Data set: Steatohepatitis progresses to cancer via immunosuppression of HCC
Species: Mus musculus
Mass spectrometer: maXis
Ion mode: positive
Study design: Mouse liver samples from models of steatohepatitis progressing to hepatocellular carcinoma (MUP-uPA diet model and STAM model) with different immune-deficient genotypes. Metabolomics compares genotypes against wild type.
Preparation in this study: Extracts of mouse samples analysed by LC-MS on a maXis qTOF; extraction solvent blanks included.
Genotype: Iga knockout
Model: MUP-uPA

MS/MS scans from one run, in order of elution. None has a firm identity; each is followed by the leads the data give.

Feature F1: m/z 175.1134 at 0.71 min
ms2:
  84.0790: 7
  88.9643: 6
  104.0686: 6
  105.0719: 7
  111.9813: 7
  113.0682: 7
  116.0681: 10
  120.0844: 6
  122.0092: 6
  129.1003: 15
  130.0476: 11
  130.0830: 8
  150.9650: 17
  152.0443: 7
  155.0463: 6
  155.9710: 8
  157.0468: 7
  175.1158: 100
Formula: undetermined. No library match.

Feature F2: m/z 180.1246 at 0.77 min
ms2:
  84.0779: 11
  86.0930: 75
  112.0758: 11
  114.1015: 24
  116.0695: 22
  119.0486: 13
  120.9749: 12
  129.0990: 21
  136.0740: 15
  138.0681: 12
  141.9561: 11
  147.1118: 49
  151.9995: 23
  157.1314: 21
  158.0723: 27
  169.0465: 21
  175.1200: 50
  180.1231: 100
Formula: undetermined. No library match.

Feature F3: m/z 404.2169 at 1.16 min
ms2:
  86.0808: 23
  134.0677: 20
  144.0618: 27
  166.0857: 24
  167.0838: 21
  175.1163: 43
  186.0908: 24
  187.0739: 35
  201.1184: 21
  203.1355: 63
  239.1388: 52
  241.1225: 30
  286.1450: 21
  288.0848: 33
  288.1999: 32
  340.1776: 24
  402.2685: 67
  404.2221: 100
Low-mass fragments fit 166.0857 C9H12NO2+. Formula: undetermined. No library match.

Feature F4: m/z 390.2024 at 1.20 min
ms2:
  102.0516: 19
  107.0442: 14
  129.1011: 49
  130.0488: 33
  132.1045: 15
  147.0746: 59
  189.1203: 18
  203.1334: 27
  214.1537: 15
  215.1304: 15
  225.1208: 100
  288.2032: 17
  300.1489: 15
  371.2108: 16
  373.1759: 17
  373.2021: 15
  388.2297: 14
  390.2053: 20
Ion formula probably C20H28N3O5+.

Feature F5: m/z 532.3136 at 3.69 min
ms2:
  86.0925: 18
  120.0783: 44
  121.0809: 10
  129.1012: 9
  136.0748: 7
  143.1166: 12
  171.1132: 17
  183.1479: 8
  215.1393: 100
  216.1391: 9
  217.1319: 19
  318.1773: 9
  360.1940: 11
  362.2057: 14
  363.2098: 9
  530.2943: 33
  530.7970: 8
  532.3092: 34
Low-mass fragments fit 143.1166 C7H15N2O+, 136.0748 C8H10NO+, 129.1012 C6H13N2O+. Formula: undetermined. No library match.

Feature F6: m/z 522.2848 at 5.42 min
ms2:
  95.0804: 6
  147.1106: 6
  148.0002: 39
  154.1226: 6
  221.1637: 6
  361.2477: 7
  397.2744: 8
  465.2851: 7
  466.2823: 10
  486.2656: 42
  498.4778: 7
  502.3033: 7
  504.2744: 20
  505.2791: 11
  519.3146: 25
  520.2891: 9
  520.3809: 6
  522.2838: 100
The ion is C26H45NNaO6S+.

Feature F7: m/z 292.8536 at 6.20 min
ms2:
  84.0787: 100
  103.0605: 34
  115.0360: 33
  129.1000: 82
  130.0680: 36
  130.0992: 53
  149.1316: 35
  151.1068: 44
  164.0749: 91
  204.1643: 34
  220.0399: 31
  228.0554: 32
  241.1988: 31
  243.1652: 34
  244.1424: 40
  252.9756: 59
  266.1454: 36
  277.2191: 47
Formula: undetermined. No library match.

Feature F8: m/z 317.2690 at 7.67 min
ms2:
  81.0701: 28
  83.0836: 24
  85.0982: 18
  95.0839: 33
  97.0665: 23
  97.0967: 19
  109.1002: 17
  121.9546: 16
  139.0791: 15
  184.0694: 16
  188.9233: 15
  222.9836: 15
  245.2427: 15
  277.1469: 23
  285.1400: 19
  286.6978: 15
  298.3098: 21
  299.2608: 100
Ion formula probably C18H37O4+. Much of the strong signal is not assigned to this ion.

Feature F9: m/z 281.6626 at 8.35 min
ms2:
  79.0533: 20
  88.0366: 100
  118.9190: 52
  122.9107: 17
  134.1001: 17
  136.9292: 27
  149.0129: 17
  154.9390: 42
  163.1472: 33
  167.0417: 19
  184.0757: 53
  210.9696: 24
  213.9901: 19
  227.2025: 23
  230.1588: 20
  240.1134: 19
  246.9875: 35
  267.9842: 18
Low-mass fragments fit 79.0533 C6H7+. Formula: undetermined. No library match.

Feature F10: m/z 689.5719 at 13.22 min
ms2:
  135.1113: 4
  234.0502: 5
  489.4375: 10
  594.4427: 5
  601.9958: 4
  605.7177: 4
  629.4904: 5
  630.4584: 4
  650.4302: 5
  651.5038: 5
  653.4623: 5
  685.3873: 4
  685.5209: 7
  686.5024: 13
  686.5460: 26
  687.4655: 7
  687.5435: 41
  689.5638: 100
Low-mass fragments fit 135.1113 C5H15N2O2+. Formula: undetermined. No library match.

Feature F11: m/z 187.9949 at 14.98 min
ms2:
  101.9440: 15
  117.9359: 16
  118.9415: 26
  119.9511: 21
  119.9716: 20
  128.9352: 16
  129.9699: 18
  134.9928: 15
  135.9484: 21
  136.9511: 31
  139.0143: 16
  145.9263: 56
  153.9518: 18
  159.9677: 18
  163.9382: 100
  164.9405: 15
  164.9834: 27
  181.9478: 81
Reads as inorganic or metal-containing ion.

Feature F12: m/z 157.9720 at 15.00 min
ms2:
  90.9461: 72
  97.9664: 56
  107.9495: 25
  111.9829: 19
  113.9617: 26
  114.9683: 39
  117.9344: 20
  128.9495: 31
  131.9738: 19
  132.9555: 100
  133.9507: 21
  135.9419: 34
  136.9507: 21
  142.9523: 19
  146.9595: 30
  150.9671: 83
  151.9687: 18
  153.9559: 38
Reads as inorganic or metal-containing ion.

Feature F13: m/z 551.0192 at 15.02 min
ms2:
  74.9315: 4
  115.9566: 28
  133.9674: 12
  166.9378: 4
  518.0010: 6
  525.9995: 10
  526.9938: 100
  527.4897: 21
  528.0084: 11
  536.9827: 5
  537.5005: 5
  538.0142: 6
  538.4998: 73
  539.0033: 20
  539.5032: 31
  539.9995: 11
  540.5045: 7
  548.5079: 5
Reads as inorganic or metal-containing ion.
